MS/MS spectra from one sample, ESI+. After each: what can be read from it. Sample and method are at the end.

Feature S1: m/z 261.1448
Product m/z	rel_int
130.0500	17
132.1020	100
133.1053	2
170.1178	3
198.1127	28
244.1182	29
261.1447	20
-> [M+H]+ of C11H20N2O5; a weak lead is gamma-Glutamylleucine, CC(C)CC(NC(=O)CCC(N)C(=O)O)C(=O)O or something close to it. RT = 0.9 min.
Annotated peaks: 261.1447 C11H21N2O5+ (precursor); 244.1182 C11H18NO5+ loss of NH3; 198.1127 C10H16NO3+ loss of CH5NO2; 132.1020 C6H14NO2+; 130.0500 C5H8NO3+
Possible structures for C11H20N2O5 [M+H]+ (probability): gamma-Glutamylleucine, CC(C)CC(NC(=O)CCC(N)C(=O)O)C(=O)O: 67%; gamma-Glu-Ile, CCC(C)C(NC(=O)CCC(N)C(=O)O)C(=O)O: 9%; other: 24%

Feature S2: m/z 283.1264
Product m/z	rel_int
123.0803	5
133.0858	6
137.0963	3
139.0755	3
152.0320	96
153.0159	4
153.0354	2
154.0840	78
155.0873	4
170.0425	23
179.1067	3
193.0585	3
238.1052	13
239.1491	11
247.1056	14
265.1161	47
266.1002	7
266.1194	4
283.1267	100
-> [M+Na]+ of C11H20N2O5; a weak lead is gamma-Glutamylleucine, CC(C)CC(NC(=O)CCC(N)C(=O)O)C(=O)O or something close to it. RT = 1.0 min.
Annotated peaks: 283.1267 C11H20N2NaO5+ (precursor); 266.1002 C11H17NNaO5+ loss of NH3; 265.1161 C11H18N2NaO4+ loss of H2O; 238.1052 C10H17NNaO4+ loss of CH3NO; 170.0425 C5H9NNaO4+; 154.0840 C6H13NNaO2+; 152.0320 C5H7NNaO3+; 133.0858 C6H13O3+
Possible structures for C11H20N2O5 [M+Na]+ (probability): gamma-Glutamylleucine, CC(C)CC(NC(=O)CCC(N)C(=O)O)C(=O)O: 15%; gamma-Glu-Ile, CCC(C)C(NC(=O)CCC(N)C(=O)O)C(=O)O: 5%; other: 80%

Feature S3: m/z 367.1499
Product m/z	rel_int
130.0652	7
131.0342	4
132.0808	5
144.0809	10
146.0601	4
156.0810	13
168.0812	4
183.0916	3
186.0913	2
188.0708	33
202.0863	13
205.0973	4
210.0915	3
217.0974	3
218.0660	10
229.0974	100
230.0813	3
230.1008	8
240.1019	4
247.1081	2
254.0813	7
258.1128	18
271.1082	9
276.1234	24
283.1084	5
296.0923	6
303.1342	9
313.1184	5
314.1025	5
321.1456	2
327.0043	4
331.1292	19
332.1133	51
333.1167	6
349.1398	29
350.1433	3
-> Likely 1-beta-D-Glucopyranosyl-L-tryptophan, NC(Cc1cn(C2OC(CO)C(O)C(O)C2O)c2ccccc12)C(=O)O or a close isomer (C17H22N2O7, [M+H]+). RT = 1.0 min.
Annotated peaks: 349.1398 C17H21N2O6+ loss of H2O; 332.1133 C17H18NO6+ loss of H2O + NH3; 331.1292 C17H19N2O5+ loss of 2 H2O; 314.1025 C17H16NO5+ loss of 2 H2O + NH3; 313.1184 C17H17N2O4+ loss of 3 H2O; 303.1342 C16H19N2O4+ loss of CH2O2 + H2O; 296.0923 C17H14NO4+ loss of H9NO3; 283.1084 C16H15N2O3+ loss of CH8O4; 276.1234 C15H18NO4+ loss of C2H5NO3; 271.1082 C15H15N2O3+ loss of C2H8O4; 258.1128 C15H16NO3+; 254.0813 C15H12NO3+; 229.0974 C13H13N2O2+; 218.0660 C8H12NO6+; 205.0973 C11H13N2O2+; 202.0863 C12H12NO2+; 188.0708 C11H10NO2+; 168.0812 C12H10N+; 156.0810 C11H10N+; 146.0601 C9H8NO+; 144.0809 C10H10N+; 132.0808 C9H10N+; 131.0342 C5H7O4+; 130.0652 C9H8N+
Possible structures for C17H22N2O7 [M+H]+ (probability): Tryptophan 2-C-mannoside, NC(Cc1c(C2OC(CO)C(O)C(O)C2O)[nH]c2ccccc12)C(=O)O: 30%; 1-beta-D-Glucopyranosyl-L-tryptophan, NC(Cc1cn(C2OC(CO)C(O)C(O)C2O)c2ccccc12)C(=O)O: 22%; O=C(O)C1Cc2c([nH]c3ccccc23)C(C(O)C(O)C(O)C(O)CO)N1: 3%; other: 45%

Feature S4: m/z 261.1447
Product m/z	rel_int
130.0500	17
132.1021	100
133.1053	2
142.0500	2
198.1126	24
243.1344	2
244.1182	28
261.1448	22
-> [M+H]+ of C11H20N2O5; a weak lead is gamma-Glutamylleucine, CC(C)CC(NC(=O)CCC(N)C(=O)O)C(=O)O or something close to it. RT = 1.3 min.
Annotated peaks: 261.1448 C11H21N2O5+ (precursor); 244.1182 C11H18NO5+ loss of NH3; 198.1126 C10H16NO3+ loss of CH5NO2; 132.1021 C6H14NO2+; 130.0500 C5H8NO3+
Possible structures for C11H20N2O5 [M+H]+ (probability): gamma-Glutamylleucine, CC(C)CC(NC(=O)CCC(N)C(=O)O)C(=O)O: 67%; gamma-Glu-Ile, CCC(C)C(NC(=O)CCC(N)C(=O)O)C(=O)O: 9%; other: 24%

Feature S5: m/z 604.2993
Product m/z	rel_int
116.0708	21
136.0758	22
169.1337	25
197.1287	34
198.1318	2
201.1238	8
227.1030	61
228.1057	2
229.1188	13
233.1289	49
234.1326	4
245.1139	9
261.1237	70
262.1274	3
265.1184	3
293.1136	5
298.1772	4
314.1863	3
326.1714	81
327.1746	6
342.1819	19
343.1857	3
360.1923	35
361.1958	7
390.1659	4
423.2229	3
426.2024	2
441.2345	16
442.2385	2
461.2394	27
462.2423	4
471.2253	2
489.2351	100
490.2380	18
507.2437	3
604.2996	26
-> Likely beta-casochemotide-1, CC(C)C(NC(=O)C1CCCN1C(=O)C(N)Cc1ccc(O)cc1)C(=O)NC(CCC(=O)O)C(=O)N1CCCC1C(=O)O or a close isomer (C29H41N5O9, [M+H]+). RT = 2.3 min.
Annotated peaks: 604.2996 C29H42N5O9+ (precursor); 489.2351 C24H33N4O7+; 461.2394 C23H33N4O6+; 441.2345 C20H33N4O7+; 360.1923 C19H26N3O4+; 342.1819 C19H24N3O3+; 326.1714 C15H24N3O5+; 298.1772 C14H24N3O4+; 293.1136 C14H17N2O5+; 261.1237 C14H17N2O3+; 245.1139 C10H17N2O5+; 233.1289 C13H17N2O2+; 229.1188 C10H17N2O4+; 227.1030 C10H15N2O4+; 201.1238 C9H17N2O3+; 197.1287 C10H17N2O2+; 169.1337 C9H17N2O+; 136.0758 C8H10NO+; 116.0708 C5H10NO2+
Possible structures for C29H41N5O9 [M+H]+ (probability): beta-casochemotide-1, CC(C)C(NC(=O)C1CCCN1C(=O)C(N)Cc1ccc(O)cc1)C(=O)NC(CCC(=O)O)C(=O)N1CCCC1C(=O)O: 74%; other: 26%

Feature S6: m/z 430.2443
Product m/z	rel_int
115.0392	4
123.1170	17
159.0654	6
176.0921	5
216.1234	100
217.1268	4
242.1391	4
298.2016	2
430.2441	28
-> Likely COC(=O)CCC(=O)OCCN1C(C)(C)CC(OC(=O)CCC(=O)OC)CC1(C)C (C21H35NO8, [M+H]+). RT = 3.0 min.
Annotated peaks: 430.2441 C21H36NO8+ (precursor); 216.1234 C10H18NO4+; 176.0921 C7H14NO4+; 159.0654 C7H11O4+ from *CCOC(=O)CCC(=O)OC; 123.1170 C9H15+
Possible structures for C21H35NO8 [M+H]+ (probability): COC(=O)CCC(=O)OCCN1C(C)(C)CC(OC(=O)CCC(=O)OC)CC1(C)C: 77%; other: 23%

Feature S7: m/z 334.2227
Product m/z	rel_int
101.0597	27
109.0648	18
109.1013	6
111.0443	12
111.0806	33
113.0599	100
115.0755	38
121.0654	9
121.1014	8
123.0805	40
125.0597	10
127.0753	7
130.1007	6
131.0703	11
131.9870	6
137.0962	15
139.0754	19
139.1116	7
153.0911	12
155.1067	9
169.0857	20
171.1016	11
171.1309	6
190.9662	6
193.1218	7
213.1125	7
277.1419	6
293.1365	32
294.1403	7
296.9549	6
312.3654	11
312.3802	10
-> C16H32NO6+; most likely C16H28O6 as [M+NH4]+. No structure assigned. RT = 4.1 min.
Annotated peaks: 171.1016 C9H15O3+; 169.0857 C9H13O3+; 155.1067 C9H15O2+; 153.0911 C9H13O2+; 139.1116 C9H15O+; 139.0754 C8H11O2+; 137.0962 C9H13O+; 131.0703 C6H11O3+; 127.0753 C7H11O2+; 125.0597 C7H9O2+; 121.1014 C9H13+; 121.0654 C8H9O+; 115.0755 C6H11O2+; 113.0599 C6H9O2+; 111.0806 C7H11O+; 111.0443 C6H7O2+; 109.1013 C8H13+; 109.0648 C7H9O+; 101.0597 C5H9O2+

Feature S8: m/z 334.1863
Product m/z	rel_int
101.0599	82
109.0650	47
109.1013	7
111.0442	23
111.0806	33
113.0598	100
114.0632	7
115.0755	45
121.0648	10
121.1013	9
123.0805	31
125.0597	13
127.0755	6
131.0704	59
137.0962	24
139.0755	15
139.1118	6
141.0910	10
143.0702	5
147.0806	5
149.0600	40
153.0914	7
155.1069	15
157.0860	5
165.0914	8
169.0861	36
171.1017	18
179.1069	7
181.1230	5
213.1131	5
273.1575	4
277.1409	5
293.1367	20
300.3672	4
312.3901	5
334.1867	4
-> C15H28NO7+; most likely C15H24O7 as [M+NH4]+. No structure assigned. RT = 4.5 min.
Annotated peaks: 334.1867 C15H28NO7+ (precursor); 213.1131 C11H17O4+; 181.1230 C11H17O2+; 179.1069 C11H15O2+; 171.1017 C9H15O3+; 169.0861 C9H13O3+; 165.0914 C10H13O2+; 157.0860 C8H13O3+; 155.1069 C9H15O2+; 153.0914 C9H13O2+; 149.0600 C9H9O2+; 147.0806 C10H11O+; 143.0702 C7H11O3+; 141.0910 C8H13O2+; 139.1118 C9H15O+; 139.0755 C8H11O2+; 137.0962 C9H13O+; 131.0704 C6H11O3+; 127.0755 C7H11O2+; 125.0597 C7H9O2+; 121.1013 C9H13+; 121.0648 C8H9O+; 115.0755 C6H11O2+; 113.0598 C6H9O2+; 111.0806 C7H11O+; 111.0442 C6H7O2+; 109.1013 C8H13+; 109.0650 C7H9O+; 101.0599 C5H9O2+

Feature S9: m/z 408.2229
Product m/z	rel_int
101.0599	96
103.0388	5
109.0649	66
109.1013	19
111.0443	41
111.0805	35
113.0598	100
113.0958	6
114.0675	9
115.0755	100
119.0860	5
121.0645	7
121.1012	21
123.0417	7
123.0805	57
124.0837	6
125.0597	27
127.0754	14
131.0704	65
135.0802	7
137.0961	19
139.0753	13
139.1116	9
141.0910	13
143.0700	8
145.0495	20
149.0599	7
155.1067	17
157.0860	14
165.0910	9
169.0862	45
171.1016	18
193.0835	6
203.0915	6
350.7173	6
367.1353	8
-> C18H34NO9+; most likely C18H30O9 as [M+NH4]+. No structure assigned. RT = 4.7 min.
Annotated peaks: 203.0915 C9H15O5+; 171.1016 C9H15O3+; 169.0862 C9H13O3+; 165.0910 C10H13O2+; 157.0860 C8H13O3+; 155.1067 C9H15O2+; 149.0599 C9H9O2+; 145.0495 C6H9O4+; 143.0700 C7H11O3+; 141.0910 C8H13O2+; 139.1116 C9H15O+; 139.0753 C8H11O2+; 137.0961 C9H13O+; 135.0802 C9H11O+; 131.0704 C6H11O3+; 127.0754 C7H11O2+; 125.0597 C7H9O2+; 121.1012 C9H13+; 121.0645 C8H9O+; 119.0860 C9H11+; 115.0755 C6H11O2+; 113.0958 C7H13O+; 113.0598 C6H9O2+; 111.0805 C7H11O+; 111.0443 C6H7O2+; 109.1013 C8H13+; 109.0649 C7H9O+; 103.0388 C4H7O3+; 101.0599 C5H9O2+

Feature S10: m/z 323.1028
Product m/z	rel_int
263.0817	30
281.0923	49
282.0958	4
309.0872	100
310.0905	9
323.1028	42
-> Tentatively COC(=O)c1cc2c([nH]c3ccccc32)c(-c2ccc(CO)o2)n1 (C18H14N2O4, [M+H]+). RT = 5.2 min.
Annotated peaks: 323.1028 C18H15N2O4+ (precursor); 309.0872 C17H13N2O4+ loss of CH2; 281.0923 C16H13N2O3+ loss of C2H2O; 263.0817 C16H11N2O2+ loss of C2H4O2
Possible structures for C18H14N2O4 [M+H]+ (probability): COC(=O)c1cc2c([nH]c3ccccc32)c(-c2ccc(CO)o2)n1: 63%; other: 37%

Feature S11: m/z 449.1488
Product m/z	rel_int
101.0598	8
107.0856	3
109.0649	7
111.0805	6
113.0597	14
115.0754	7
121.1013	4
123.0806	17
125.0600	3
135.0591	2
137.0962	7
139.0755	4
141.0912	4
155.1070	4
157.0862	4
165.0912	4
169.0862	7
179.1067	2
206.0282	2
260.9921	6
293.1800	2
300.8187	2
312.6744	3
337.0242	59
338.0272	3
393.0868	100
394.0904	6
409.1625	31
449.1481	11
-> Losses from the precursor: C4H8 to 393.0868. Low-mass fragments fit 137.0962 C9H13O+, 115.0754 C6H11O2+, 111.0805 C7H11O+, 109.0649 C7H9O+, 101.0598 C5H9O2+. No confident formula. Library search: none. RT = 5.8 min

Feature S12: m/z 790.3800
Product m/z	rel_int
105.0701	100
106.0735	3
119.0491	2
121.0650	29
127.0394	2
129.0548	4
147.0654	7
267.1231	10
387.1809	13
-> Ion formula probably C44H56NO12+. This ion alone may not settle the call. RT = 5.9 min.
Annotated peaks: 387.1809 C22H27O6+; 267.1231 C14H19O5+; 147.0654 C6H11O4+; 129.0548 C6H9O3+; 121.0650 C8H9O+; 105.0701 C8H9+

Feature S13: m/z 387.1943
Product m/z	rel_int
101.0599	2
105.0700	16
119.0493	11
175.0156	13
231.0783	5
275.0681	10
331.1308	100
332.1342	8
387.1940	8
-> Losses from the precursor: C4H8 to 331.1308. Low-mass fragments fit 105.0700 C8H9+. No confident formula. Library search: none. RT = 6.4 min

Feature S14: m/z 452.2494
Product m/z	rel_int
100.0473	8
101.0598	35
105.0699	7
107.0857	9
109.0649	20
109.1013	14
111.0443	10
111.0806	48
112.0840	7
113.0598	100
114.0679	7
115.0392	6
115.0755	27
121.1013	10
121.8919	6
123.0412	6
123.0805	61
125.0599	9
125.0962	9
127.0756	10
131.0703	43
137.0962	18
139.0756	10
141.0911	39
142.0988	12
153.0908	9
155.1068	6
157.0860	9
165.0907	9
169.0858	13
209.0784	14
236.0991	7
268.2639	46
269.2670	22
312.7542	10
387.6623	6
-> Ion formula probably C20H38NO10+. This ion alone may not settle the call. RT = 6.5 min.
Annotated peaks: 268.2639 C17H34NO+; 169.0858 C9H13O3+; 165.0907 C10H13O2+; 157.0860 C8H13O3+; 155.1068 C9H15O2+; 153.0908 C9H13O2+; 141.0911 C8H13O2+; 139.0756 C8H11O2+; 137.0962 C9H13O+; 131.0703 C6H11O3+; 127.0756 C7H11O2+; 125.0962 C8H13O+; 125.0599 C7H9O2+; 121.1013 C9H13+; 115.0755 C6H11O2+; 115.0392 C5H7O3+; 113.0598 C6H9O2+; 111.0806 C7H11O+; 111.0443 C6H7O2+; 109.1013 C8H13+; 109.0649 C7H9O+; 107.0857 C8H11+; 105.0699 C8H9+; 101.0598 C5H9O2+

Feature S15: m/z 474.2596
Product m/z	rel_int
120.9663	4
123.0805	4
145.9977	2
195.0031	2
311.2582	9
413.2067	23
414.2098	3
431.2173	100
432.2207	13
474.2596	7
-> Tentatively the lipid LPE 16:1 (C21H42NO7P, [M+Na]+). RT = 6.9 min.
Annotated peaks: 474.2596 C21H42NNaO7P+ (precursor); 431.2173 C19H37NaO7P+ loss of C2H5N; 413.2067 C19H35NaO6P+ loss of C2H7NO; 311.2582 C19H35O3+

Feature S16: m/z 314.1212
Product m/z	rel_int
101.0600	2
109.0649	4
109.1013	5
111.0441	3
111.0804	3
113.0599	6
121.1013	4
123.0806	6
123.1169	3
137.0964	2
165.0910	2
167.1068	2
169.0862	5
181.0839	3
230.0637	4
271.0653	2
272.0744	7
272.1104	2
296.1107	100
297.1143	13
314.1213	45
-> Ion formula probably C18H20NO2S+. RT = 7.1 min.
Annotated peaks: 314.1213 C18H20NO2S+ (precursor); 296.1107 C18H18NOS+ loss of H2O; 272.0744 C15H14NO2S+ loss of C3H6; 230.0637 C13H12NOS+ loss of C5H8O; 113.0599 C6H9O2+; 109.1013 C8H13+

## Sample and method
Species: Streptomyces sp.
MS platform: Q Exactive
Extract: methanol
Method: C18 reversed phase, positive mode DDA, Q Exactive
Material: culture extract
Medium: ISP-2 agar
Time: 14 days
Data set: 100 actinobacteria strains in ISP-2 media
